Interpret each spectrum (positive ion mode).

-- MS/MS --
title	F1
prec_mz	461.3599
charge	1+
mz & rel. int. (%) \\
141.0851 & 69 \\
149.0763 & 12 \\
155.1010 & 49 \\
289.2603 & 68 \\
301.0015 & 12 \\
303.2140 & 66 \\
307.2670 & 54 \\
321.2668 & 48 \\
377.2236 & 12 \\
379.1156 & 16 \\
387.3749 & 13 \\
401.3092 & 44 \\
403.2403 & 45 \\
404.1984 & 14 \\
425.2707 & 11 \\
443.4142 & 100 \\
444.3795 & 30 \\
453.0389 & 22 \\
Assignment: Ion formula probably C29H49O4+. This scan alone may not settle the call. Much of the strong signal is not assigned to this ion. Retention 5002 s.

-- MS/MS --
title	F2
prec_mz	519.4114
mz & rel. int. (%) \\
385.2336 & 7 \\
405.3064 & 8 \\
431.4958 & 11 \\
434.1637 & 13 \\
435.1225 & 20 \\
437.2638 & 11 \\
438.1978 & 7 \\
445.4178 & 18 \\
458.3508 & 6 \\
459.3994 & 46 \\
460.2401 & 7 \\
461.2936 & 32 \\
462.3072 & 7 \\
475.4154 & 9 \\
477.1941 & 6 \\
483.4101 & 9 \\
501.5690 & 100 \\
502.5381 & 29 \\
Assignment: Ion formula probably C31H55N2O4+. This scan alone may not settle the call. Much of the strong signal is not assigned to this ion. Retention 4982 s.

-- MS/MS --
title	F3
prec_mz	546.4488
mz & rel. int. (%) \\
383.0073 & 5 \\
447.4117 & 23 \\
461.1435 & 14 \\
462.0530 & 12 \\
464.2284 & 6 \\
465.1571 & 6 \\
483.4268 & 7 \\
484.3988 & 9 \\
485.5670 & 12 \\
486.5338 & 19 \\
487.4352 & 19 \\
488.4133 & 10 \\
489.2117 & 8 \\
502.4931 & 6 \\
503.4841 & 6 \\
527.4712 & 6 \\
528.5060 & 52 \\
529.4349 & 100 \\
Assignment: Ion formula probably C34H60NO4+. This scan alone may not settle the call. Much of the strong signal is not assigned to this ion. Retention 4978 s.

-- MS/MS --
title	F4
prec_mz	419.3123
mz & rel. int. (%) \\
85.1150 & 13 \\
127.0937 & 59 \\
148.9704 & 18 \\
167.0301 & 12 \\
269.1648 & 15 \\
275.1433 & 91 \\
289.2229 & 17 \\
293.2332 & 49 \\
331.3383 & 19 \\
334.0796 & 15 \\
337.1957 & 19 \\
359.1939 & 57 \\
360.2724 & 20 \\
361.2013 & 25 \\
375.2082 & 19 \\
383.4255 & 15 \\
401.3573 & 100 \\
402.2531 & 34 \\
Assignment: Composition C26H43O4+; not identified further. This scan alone may not settle the call. Much of the strong signal is not assigned to this ion. Retention 5006 s.

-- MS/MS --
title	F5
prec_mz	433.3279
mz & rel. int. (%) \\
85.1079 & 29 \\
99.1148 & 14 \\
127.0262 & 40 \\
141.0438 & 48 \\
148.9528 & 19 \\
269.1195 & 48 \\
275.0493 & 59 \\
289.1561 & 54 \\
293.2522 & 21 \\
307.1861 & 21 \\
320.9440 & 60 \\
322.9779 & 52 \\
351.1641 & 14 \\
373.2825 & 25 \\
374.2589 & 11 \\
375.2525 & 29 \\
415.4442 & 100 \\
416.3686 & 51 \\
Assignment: Ion formula probably C27H45O4+. This scan alone may not settle the call. Much of the strong signal is not assigned to this ion. Retention 4963 s.

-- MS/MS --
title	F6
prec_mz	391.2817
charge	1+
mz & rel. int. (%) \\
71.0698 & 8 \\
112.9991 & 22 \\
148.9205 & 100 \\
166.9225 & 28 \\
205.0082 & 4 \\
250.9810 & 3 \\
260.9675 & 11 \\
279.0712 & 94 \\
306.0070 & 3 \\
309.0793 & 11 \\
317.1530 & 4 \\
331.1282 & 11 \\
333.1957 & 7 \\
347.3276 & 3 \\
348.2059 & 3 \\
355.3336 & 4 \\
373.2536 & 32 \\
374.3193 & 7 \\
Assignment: Ion formula probably C24H39O4+. This scan alone may not settle the call. Much of the strong signal is not assigned to this ion. Retention 4976 s.

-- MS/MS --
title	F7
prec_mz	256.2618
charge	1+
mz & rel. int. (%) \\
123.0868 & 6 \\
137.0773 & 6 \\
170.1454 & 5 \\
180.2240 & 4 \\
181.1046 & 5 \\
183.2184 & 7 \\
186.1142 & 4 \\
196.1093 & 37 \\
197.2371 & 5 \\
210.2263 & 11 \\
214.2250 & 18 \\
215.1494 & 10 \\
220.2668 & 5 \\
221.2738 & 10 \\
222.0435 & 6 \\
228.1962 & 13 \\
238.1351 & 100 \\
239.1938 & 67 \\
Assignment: Ion formula probably C16H34NO+. Much of the strong signal is not assigned to this ion. Retention 4998 s.

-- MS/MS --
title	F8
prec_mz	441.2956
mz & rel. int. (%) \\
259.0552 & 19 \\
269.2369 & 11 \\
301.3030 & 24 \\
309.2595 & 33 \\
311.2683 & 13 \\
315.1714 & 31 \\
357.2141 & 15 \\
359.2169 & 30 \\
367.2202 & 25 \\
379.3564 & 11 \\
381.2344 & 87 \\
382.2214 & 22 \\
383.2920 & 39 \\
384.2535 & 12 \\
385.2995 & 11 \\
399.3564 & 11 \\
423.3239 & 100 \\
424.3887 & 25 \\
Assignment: Ion formula probably C26H42NaO4+. Another ion of the same compound would help confirm this. Retention 4991 s.

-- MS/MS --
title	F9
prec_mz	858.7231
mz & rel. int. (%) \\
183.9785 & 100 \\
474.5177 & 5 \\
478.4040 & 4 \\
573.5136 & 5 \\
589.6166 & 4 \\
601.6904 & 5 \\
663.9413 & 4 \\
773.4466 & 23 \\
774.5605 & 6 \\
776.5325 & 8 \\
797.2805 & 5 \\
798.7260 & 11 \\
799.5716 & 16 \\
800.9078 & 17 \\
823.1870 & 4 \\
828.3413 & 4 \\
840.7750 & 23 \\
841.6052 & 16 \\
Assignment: Ion formula probably C50H101NO7P+. Another ion of the same compound would help confirm this. Retention 4979 s.

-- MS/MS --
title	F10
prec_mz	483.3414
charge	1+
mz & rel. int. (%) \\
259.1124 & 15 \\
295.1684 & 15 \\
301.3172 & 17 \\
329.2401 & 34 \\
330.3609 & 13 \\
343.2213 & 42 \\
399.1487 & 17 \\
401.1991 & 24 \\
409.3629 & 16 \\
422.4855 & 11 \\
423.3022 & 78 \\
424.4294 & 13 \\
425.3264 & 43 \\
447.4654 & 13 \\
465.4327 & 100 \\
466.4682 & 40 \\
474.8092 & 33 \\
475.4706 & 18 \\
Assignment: Ion formula probably C29H48NaO4+. This scan alone may not settle the call. Retention 4987 s.

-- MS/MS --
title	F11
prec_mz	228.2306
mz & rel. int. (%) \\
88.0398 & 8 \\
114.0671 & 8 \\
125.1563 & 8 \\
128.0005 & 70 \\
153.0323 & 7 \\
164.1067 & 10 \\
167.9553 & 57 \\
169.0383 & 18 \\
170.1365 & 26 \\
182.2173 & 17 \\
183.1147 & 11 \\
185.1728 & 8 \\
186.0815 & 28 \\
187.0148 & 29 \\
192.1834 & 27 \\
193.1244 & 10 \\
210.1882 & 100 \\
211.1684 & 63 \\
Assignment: Ion formula probably C14H30NO+. Much of the strong signal is not assigned to this ion. Retention 4961 s.

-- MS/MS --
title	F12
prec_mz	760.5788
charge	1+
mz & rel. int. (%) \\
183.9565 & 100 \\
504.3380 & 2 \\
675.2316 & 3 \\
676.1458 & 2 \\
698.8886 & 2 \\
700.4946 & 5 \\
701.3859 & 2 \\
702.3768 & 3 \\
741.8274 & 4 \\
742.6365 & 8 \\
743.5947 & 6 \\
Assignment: Ion formula probably C42H83NO8P+. This scan alone may not settle the call. Retention 4972 s.

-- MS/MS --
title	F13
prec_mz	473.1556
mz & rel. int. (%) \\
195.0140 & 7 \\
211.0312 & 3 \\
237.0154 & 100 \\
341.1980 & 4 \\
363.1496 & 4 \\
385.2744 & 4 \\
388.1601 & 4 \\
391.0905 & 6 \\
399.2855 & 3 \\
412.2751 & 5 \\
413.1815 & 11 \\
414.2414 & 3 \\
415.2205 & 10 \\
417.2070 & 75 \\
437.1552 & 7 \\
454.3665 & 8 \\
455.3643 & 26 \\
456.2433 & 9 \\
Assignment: Ion formula probably C23H26ClN4O5+. This scan alone may not settle the call. Retention 5004 s.

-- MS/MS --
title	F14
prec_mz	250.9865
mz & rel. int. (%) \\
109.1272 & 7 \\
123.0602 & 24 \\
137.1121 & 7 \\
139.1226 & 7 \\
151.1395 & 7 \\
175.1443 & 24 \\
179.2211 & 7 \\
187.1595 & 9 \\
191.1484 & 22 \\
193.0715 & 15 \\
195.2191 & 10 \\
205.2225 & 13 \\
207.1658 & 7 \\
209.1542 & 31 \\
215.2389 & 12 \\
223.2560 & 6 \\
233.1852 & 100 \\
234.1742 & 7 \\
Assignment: Likely inorganic or metal-containing ion. This scan alone may not settle the call. Retention 4977 s.

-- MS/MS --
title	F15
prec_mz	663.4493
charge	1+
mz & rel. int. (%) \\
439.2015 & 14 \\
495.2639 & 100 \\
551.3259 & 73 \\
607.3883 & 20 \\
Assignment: Tentatively Tris(2,4-di-tert-butylphenyl)phosphate, CC(C)(C)c1ccc(OP(=O)(Oc2ccc(C(C)(C)C)cc2C(C)(C)C)Oc2ccc(C(C)(C)C)cc2C(C)(C)C)c(C(C)(C)C)c1 (C42H63O4P, [M+H]+). Class: Organic phosphoric acids and derivatives. Retention 4994 s.
Structure candidates for C42H63O4P [M+H]+, most likely first: Tris(2,4-di-tert-butylphenyl)phosphate, CC(C)(C)c1ccc(OP(=O)(Oc2ccc(C(C)(C)C)cc2C(C)(C)C)Oc2ccc(C(C)(C)C)cc2C(C)(C)C)c(C(C)(C)C)c1: 0.54 | tris(3,5-ditert-butylphenyl) phosphate, CC(C)(C)c1cc(OP(=O)(Oc2cc(C(C)(C)C)cc(C(C)(C)C)c2)Oc2cc(C(C)(C)C)cc(C(C)(C)C)c2)cc(C(C)(C)C)c1: 0.04 | something else: 0.42
Fragment ions: 439.2015 C26H32O4P+ | 495.2639 C30H40O4P+ | 551.3259 C34H48O4P+ | 607.3883 C38H56O4P+ loss of C4H8

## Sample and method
Sample origin: Homo sapiens
Acquired on: LTQ Orbitrap Velos
Study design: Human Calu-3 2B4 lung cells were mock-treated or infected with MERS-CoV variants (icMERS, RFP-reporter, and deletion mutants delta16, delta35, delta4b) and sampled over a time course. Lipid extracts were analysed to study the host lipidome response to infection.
Sample metadata: time: 3 hours; method: lipidomics, positive mode; treatment: MERS-CoV delta16 mutant infection; material: Calu-3 2B4 cells
Study: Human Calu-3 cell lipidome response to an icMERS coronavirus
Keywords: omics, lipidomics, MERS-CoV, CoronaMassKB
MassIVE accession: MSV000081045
